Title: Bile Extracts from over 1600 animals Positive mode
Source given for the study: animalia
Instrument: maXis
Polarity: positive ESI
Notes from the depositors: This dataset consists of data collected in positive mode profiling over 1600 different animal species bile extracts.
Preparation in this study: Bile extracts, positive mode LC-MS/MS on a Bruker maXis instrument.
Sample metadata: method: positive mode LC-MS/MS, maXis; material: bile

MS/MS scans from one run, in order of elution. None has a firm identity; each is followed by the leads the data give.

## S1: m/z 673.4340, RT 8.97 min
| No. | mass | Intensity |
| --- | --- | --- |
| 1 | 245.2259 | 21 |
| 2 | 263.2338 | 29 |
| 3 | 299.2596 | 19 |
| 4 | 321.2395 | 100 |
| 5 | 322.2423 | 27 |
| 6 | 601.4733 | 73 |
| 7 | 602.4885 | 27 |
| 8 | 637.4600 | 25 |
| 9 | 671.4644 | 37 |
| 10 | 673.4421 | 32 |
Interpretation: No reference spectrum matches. No confident formula. Precursor loses HCl to 637.4600.

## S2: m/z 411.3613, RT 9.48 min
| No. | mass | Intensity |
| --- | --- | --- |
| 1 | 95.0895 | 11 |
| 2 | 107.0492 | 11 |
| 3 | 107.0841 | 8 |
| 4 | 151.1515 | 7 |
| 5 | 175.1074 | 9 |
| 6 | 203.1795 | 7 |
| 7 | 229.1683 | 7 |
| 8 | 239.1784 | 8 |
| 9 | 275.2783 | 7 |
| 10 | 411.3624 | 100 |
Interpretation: Tentative composition C29H47O+. This scan alone may not settle the call.

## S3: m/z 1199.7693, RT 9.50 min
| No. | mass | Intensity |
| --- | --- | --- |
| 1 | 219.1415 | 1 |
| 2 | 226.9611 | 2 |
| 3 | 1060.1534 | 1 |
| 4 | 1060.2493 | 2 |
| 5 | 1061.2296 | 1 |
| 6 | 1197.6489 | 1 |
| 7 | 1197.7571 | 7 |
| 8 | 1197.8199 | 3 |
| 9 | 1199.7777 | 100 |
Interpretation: Tentative composition C73H108NaO12+.

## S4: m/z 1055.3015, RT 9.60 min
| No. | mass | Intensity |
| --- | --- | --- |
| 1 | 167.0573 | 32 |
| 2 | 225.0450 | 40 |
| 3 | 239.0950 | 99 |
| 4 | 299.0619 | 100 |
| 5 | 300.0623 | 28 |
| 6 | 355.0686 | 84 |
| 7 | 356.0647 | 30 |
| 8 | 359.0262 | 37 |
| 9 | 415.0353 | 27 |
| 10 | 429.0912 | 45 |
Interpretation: Reads as siloxane background ion.

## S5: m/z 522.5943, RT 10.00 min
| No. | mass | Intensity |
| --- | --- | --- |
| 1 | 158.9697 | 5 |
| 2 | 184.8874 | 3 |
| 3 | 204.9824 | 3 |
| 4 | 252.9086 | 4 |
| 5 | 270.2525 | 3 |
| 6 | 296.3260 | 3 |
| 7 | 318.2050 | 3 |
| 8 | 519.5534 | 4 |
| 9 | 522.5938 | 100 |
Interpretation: Tentative composition C36H76N+.

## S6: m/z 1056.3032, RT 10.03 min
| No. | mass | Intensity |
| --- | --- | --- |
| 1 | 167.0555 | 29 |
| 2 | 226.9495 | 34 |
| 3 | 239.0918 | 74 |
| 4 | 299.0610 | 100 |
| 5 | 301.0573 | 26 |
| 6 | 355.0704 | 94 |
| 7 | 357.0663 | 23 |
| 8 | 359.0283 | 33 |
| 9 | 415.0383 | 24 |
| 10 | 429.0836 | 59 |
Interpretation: Reads as siloxane background ion.

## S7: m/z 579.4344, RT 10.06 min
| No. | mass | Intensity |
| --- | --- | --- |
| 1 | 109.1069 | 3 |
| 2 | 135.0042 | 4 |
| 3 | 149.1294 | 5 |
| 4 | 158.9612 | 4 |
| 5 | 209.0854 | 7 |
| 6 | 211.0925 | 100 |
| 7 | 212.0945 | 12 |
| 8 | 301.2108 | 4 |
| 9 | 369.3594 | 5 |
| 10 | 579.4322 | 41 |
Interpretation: C36H60NaO4+; most likely C36H60O4 as [M+Na]+. No structure assigned. This scan alone may not settle the call.
Chance of each structure for C36H60O4 [M+Na]+: CC(C)CCCC(C)C1CCC2C3CC=C4CC(OC(=O)CCCCCCCC(=O)O)CCC4(C)C3CCC12C (0.33) | COC(=O)CC(CC(C)C)C(=O)OC1CCC2(C)C(=CCC3C2CCC2(C)C(C(C)CCCC(C)C)CCC32)C1 (0.05) | none of these (0.62)
Assigned peaks: 579.4322 C36H60NaO4+ (precursor) | 211.0925 C9H16NaO4+

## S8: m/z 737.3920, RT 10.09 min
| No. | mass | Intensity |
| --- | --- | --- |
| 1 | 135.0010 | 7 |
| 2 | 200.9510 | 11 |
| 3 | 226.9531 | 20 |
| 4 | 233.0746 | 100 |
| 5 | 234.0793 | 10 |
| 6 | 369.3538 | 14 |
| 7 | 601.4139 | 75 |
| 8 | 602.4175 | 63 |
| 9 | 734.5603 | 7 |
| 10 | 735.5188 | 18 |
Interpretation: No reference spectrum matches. No confident formula.

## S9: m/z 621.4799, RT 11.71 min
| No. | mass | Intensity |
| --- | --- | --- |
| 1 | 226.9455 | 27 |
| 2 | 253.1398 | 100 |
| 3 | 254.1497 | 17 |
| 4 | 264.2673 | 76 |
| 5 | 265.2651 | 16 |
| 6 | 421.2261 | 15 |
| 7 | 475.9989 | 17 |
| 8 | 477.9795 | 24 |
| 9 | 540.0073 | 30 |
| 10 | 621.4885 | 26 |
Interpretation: Tentative composition C39H66NaO4+. This scan alone may not settle the call. Much of the strong signal is not assigned to this ion.
